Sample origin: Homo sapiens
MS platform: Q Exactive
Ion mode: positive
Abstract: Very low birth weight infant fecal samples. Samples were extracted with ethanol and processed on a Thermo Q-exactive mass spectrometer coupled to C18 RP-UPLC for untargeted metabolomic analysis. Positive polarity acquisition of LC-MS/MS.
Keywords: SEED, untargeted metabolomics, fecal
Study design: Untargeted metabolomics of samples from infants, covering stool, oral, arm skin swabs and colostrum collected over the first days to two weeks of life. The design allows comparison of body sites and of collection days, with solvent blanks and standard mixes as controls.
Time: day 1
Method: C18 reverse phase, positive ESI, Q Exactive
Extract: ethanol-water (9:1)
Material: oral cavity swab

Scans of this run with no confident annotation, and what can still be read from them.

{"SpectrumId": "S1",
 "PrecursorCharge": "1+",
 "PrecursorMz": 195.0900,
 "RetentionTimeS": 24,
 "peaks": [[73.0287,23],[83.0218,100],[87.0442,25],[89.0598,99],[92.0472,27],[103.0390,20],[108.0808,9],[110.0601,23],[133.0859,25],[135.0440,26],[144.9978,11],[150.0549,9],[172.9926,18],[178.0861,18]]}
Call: Low-mass fragments fit 89.0598 C4H9O2+, 87.0442 C4H7O2+, 73.0287 C3H5O2+.

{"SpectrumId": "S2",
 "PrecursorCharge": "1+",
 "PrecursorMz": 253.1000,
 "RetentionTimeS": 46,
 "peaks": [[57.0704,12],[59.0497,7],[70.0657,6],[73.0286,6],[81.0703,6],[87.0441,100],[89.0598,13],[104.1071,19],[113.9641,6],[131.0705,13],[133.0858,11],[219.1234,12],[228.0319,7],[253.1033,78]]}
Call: Low-mass fragments fit 89.0598 C4H9O2+, 87.0441 C4H7O2+, 81.0703 C6H9+, 73.0286 C3H5O2+, 70.0657 C4H8N+, 59.0497 C3H7O+, 57.0704 C4H9+.

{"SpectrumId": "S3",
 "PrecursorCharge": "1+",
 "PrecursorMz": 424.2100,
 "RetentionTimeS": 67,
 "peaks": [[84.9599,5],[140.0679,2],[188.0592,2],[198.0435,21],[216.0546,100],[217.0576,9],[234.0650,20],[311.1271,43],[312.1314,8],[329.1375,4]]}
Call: Ion formula probably C20H30N3O7+. This scan alone may not settle the call. Estimated probability 0.58.
Peak formulas, by exact mass: 198.0435 C11H6N2O2+•; 234.0650 C11H10N2O4+•; 311.1271 C19H19O4+
Candidates for C20H29N3O7 [M+H]+, with the chance of each: Tyr-Leu-Glu, CC(C)CC(NC(=O)C(N)Cc1ccc(O)cc1)C(=O)NC(CCC(=O)O)C(=O)O (0.26); Tyr-Ile-Glu, CCC(C)C(NC(=O)C(N)Cc1ccc(O)cc1)C(=O)NC(CCC(=O)O)C(=O)O (0.03); something else (0.71)

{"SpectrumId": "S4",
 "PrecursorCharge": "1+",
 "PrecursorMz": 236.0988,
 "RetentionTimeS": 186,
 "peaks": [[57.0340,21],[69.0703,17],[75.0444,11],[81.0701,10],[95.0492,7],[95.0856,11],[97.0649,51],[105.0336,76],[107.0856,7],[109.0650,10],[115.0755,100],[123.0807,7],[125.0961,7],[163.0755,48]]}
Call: No annotation.

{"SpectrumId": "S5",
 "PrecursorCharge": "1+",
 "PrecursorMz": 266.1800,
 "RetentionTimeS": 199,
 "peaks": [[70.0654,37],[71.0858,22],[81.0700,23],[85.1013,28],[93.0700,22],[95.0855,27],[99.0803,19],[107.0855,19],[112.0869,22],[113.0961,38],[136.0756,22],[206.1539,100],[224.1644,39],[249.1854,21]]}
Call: Low-mass fragments fit 85.1013 C6H13+, 71.0858 C5H11+.

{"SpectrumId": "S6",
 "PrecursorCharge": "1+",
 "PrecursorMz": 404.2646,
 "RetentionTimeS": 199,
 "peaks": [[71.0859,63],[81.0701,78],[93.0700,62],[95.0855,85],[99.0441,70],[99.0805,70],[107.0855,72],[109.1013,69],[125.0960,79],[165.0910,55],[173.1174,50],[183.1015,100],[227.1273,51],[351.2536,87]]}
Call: C20H38NO7+; most likely C20H34O7 as [M+NH4]+. No structure assigned. Estimated probability 0.76.
Peak formulas, by exact mass: 71.0859 C5H11+; 81.0701 C6H9+; 93.0700 C7H9+; 95.0855 C7H11+; 99.0441 C5H7O2+; 99.0805 C6H11O+; 107.0855 C8H11+; 109.1013 C8H13+; 125.0960 C8H13O+; 165.0910 C10H13O2+; 173.1174 C9H17O3+; 183.1015 C10H15O3+; 227.1273 C12H19O4+

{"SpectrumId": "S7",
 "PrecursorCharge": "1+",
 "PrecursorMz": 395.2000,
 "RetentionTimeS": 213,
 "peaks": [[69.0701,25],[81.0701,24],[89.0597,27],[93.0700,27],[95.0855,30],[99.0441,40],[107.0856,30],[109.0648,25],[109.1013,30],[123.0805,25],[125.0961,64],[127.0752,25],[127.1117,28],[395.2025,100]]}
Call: Candidate ion formulas, none certain: C20H31N2O4S+ 0.23. Low-mass fragments fit 109.1013 C8H13+, 107.0856 C8H11+, 95.0855 C7H11+, 93.0700 C7H9+, 89.0597 C4H9O2+, 81.0701 C6H9+, 69.0701 C5H9+.

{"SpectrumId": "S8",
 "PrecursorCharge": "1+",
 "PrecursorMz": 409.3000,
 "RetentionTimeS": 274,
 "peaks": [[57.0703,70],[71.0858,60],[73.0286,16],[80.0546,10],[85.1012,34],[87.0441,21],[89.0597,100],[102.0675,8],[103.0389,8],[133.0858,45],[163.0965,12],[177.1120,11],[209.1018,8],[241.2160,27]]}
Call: Low-mass fragments fit 103.0389 C4H7O3+, 89.0597 C4H9O2+, 87.0441 C4H7O2+, 85.1012 C6H13+, 73.0286 C3H5O2+, 71.0858 C5H11+, 57.0703 C4H9+.

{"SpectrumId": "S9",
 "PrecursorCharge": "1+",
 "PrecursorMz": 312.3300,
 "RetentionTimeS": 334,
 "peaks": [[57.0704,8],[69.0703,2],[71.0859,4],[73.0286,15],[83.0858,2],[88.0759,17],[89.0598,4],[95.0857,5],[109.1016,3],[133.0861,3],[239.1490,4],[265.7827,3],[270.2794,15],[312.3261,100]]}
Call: Low-mass fragments fit 109.1016 C8H13+, 95.0857 C7H11+, 89.0598 C4H9O2+, 88.0759 C4H10NO+, 83.0858 C6H11+, 73.0286 C3H5O2+, 71.0859 C5H11+, 69.0703 C5H9+, 57.0704 C4H9+.

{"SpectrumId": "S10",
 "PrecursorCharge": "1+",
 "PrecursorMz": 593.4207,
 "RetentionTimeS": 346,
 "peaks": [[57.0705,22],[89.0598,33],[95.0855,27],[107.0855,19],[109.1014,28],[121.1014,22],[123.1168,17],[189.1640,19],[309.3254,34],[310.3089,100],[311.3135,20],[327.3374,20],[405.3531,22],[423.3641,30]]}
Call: Low-mass fragments fit 123.1168 C9H15+, 121.1014 C9H13+, 109.1014 C8H13+, 107.0855 C8H11+, 95.0855 C7H11+, 89.0598 C4H9O2+, 57.0705 C4H9+.

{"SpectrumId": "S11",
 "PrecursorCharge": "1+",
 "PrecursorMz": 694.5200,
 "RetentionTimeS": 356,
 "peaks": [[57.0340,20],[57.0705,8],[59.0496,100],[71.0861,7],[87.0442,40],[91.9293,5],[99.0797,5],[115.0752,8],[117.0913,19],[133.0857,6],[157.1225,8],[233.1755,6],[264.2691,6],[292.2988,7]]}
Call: Likely the lipid HexCer 32:1;O2 (C38H73NO8, [M+Na]+). This ion alone may not settle the call. Estimated probability 0.76.
Peak formulas, by exact mass: 57.0340 C3H5O+; 57.0705 C4H9+; 59.0496 C3H7O+; 71.0861 C5H11+; 87.0442 C4H7O2+; 99.0797 C6H11O+; 115.0752 C6H11O2+; 117.0913 C6H13O2+; 157.1225 C9H17O2+; 233.1755 C12H25O4+; 264.2691 C18H34N+

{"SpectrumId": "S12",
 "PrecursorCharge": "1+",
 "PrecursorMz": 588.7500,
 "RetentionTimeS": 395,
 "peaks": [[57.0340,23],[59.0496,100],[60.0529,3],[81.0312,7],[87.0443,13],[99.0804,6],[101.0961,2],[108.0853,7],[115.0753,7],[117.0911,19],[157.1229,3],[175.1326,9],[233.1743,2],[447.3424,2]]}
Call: Low-mass fragments fit 87.0443 C4H7O2+, 59.0496 C3H7O+, 57.0340 C3H5O+.

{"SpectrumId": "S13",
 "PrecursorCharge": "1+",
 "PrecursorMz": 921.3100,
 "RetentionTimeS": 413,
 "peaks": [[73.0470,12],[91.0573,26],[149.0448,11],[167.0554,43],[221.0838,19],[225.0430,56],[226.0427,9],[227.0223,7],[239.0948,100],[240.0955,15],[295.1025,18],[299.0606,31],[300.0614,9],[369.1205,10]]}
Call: Likely siloxane background ion. Estimated probability 0.95.

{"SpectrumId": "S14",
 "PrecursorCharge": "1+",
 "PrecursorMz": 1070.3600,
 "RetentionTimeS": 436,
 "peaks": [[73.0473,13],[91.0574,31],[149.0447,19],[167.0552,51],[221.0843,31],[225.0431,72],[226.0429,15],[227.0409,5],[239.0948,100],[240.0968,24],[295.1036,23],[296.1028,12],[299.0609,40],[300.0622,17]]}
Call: Likely siloxane background ion. Estimated probability 0.95.

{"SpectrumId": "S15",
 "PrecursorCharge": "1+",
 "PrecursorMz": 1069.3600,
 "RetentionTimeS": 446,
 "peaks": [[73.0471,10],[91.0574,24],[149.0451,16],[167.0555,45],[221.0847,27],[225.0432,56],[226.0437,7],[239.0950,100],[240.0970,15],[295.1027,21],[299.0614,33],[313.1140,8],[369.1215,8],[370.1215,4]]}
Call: Likely siloxane background ion. Estimated probability 0.95.

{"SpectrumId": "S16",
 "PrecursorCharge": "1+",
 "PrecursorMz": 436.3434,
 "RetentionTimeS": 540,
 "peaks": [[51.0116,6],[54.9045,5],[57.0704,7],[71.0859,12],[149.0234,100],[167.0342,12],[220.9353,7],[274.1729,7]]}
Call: C26H46NO4+; most likely C26H42O4 as [M+NH4]+. No structure assigned. Class: Benzene and substituted derivatives. Estimated probability 0.91.
Peak formulas, by exact mass: 57.0704 C4H9+; 71.0859 C5H11+; 149.0234 C8H5O3+; 167.0342 C8H7O4+
Candidates for C26H42O4 [M+NH4]+, with the chance of each: Dinonyl phthalate, CCCCCCCCCOC(=O)c1ccccc1C(=O)OCCCCCCCCC (0.11); Octyl decyl phthalate, CCCCCCCCCCOC(=O)c1ccccc1C(=O)OCCCCCCCC (0.05); 1-O-heptyl 2-O-undecyl benzene-1,2-dicarboxylate, CCCCCCCCCCCOC(=O)c1ccccc1C(=O)OCCCCCCC (0.04); bis(2-ethylheptyl) benzene-1,2-dicarboxylate, CCCCCC(CC)COC(=O)c1ccccc1C(=O)OCC(CC)CCCCC (0.03); something else (0.77)
